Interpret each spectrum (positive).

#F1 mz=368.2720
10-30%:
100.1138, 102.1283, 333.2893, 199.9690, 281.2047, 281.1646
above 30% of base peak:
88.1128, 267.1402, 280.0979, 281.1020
By mass alone: 102.1283 C6H16N+, 88.1128 C5H14N+. RT = 12.9 min

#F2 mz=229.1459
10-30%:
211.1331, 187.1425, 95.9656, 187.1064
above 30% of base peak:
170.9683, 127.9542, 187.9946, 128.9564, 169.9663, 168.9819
Not annotated. RT = 17.1 min

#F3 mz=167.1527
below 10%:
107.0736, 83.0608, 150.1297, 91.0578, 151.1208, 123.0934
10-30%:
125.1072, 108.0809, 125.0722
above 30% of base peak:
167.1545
By mass alone: 125.1072 C7H13N2+, 108.0809 C7H10N+. RT = 16.9 min

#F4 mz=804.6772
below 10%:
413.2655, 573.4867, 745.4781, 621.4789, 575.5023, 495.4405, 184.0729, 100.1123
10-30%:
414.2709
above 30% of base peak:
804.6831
Best ion formula, uncertain: C46H95NO7P+. Class: Glycerophospholipids. A better scan would help confirm this. (p = 0.83). RT = 9.1 min.
Peak assignments: 100.1123 C6H14N+; 184.0729 C5H15NO4P+; 413.2655 C19H42O7P+; 495.4405 C31H59O4+; 804.6831 precursor

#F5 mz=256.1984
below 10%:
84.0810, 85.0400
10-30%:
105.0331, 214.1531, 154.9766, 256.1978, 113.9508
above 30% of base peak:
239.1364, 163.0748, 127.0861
Unknown. RT = 19.8 min

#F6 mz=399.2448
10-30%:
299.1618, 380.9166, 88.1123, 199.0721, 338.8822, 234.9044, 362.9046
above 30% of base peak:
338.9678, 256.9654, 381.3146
By mass alone: 88.1123 C5H14N+. RT = 14.4 min

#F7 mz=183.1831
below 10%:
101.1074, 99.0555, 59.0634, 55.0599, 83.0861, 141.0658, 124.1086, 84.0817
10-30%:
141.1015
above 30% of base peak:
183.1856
Neutral losses: C3H9N to 124.1086. RT = 15.4 min

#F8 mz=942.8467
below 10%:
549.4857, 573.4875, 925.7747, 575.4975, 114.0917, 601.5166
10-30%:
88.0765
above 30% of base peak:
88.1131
By mass alone: 88.1131 C5H14N+, 88.0765 C4H10NO+. RT = 10.1 min

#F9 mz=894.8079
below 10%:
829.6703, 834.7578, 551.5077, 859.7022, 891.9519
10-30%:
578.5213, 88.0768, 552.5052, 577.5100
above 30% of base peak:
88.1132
By mass alone: 88.1132 C5H14N+, 88.0768 C4H10NO+. RT = 10.5 min

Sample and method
Organism or sample type: Homo sapiens
Material: plasma
Clinical group: healthy control
Treatment: peak exercise
Method: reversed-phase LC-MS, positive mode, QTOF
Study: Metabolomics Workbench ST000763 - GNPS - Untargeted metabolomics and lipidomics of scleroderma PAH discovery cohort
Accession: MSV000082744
